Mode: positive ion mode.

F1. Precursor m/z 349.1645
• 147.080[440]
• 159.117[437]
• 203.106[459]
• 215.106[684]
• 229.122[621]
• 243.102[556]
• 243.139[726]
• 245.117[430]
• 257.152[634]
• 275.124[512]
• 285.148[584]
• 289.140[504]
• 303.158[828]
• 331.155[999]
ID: C19H25O6+; most likely C19H24O6 as [M+H]+. No structure assigned. RT 9.7 min.
Assigned peaks: 147.080: C10H11O+; 159.117: C12H15+; 203.106: C13H15O2+; 215.106: C14H15O2+; 229.122: C15H17O2+; 243.102: C15H15O3+; 245.117: C15H17O3+; 285.148: C18H21O3+ loss of CH2O2 + H2O
Chance of each structure for C19H24O6 [M+H]+: 0.16 Eremantholide A, CC1=CC2OC(=O)C3(C)C2C(CC2(C)OC1=CC2=O)OC3(O)C(C)C; 0.84 not listed

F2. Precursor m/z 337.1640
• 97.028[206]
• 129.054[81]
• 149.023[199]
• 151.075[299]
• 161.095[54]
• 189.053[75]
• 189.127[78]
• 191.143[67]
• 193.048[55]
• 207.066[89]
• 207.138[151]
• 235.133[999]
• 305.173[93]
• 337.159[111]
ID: C18H25O6+; most likely C18H24O6 as [M+H]+. No structure assigned. RT 11.9 min.
Assigned peaks: 97.028: C5H5O2+; 129.054: C6H9O3+; 149.023: C8H5O3+; 151.075: C9H11O2+; 189.127: C13H17O+; 191.143: C13H19O+; 207.138: C13H19O2+; 235.133: C14H19O3+

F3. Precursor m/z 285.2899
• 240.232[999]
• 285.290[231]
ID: Tentatively N-[3-(Dimethylamino)propyl]dodecanamide, CCCCCCCCCCCC(=O)NCCCN(C)C or a related isomer (C17H36N2O, [M+H]+). RT 12.6 min.
Assigned peaks: 240.232: C15H30NO+ loss of C2H7N; 285.290: precursor
Chance of each structure for C17H36N2O [M+H]+: 0.60 N-[3-(Dimethylamino)propyl]dodecanamide, CCCCCCCCCCCC(=O)NCCCN(C)C; 0.12 N-[2-(dimethylamino)ethyl]tridecanamide, CCCCCCCCCCCCC(=O)NCCN(C)C; 0.28 not listed

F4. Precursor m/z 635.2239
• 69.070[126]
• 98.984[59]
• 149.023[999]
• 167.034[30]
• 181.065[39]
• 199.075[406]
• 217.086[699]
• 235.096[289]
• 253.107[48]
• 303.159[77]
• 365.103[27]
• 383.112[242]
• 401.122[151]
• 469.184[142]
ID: Low-mass fragments fit 69.070 C5H9+. Formula candidates: C36H36NaO9+ 0.31; C33H35N2O11+ 0.09. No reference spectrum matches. RT 18.1 min.

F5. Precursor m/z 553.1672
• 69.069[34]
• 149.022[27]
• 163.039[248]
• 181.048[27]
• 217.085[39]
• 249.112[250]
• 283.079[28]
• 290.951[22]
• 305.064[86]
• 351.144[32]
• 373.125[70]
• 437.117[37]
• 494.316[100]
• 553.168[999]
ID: C27H30NaO11+; most likely C27H30O11 as [M+Na]+. No structure assigned. Another ion of the same compound would help confirm this. RT 18.8 min.
Assigned peaks: 69.069: C5H9+; 149.022: C8H5O3+; 163.039: C9H7O3+; 217.085: C13H13O3+; 249.112: C14H17O4+; 305.064: C15H13O7+; 351.144: C18H23O7+; 373.125: C18H22NaO7+; 553.168: precursor

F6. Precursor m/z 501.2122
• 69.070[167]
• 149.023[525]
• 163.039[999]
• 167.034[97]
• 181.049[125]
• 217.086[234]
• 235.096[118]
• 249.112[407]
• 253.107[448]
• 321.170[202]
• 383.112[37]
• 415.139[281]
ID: C27H33O9+; most likely C27H32O9 as [M+H]+. No structure assigned. RT 19.0 min.
Assigned peaks: 69.070: C5H9+; 149.023: C8H5O3+; 163.039: C9H7O3+; 167.034: C8H7O4+; 181.049: C9H9O4+; 217.086: C13H13O3+; 235.096: C13H15O4+; 249.112: C14H17O4+; 253.107: C13H17O5+; 321.170: C18H25O5+; 415.139: C22H23O8+ loss of C5H10O

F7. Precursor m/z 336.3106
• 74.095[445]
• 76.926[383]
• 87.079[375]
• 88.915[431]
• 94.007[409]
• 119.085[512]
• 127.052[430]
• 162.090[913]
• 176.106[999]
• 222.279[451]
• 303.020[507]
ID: Composition C18H42NO4+; not identified further. Another ion of the same compound would help confirm this. RT 19.9 min.

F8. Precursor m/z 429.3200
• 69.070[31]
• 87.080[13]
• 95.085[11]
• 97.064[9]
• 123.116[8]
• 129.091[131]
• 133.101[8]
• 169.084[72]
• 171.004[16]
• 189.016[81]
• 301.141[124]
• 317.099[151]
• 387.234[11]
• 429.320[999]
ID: Low-mass fragments fit 133.101 C10H13+, 129.091 C7H13O2+, 97.064 C6H9O+, 95.085 C7H11+, 87.080 C5H11O+, 69.070 C5H9+. Formula: undetermined. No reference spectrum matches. RT 20.6 min.

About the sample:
Source given for the study: environmental samples
Mass spectrometer: Q Exactive
Preparation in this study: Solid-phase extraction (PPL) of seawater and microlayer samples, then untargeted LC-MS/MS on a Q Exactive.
Material: dissolved organic matter
Extract: solid-phase extraction (PPL)
Setting: seaspray mesocosm
Data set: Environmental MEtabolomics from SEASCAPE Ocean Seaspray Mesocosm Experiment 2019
